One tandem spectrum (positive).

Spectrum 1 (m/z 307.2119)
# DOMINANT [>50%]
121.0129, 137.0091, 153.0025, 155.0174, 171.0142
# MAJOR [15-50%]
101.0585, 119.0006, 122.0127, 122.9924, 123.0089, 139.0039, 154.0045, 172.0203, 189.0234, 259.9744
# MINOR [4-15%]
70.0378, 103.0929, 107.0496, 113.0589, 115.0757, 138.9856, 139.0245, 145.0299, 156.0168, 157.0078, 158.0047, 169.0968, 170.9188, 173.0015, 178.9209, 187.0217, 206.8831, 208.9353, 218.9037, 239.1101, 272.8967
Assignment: Small ions: 115.0757 C6H11O2+, 107.0496 C7H7O+. Formula: undetermined. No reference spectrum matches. Elutes at 61 s.

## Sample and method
Instrument: maXis
Study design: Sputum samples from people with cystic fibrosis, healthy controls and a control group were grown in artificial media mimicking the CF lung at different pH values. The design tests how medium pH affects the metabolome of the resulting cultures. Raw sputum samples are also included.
Run type: blank
Project: WinCF pH Experiments
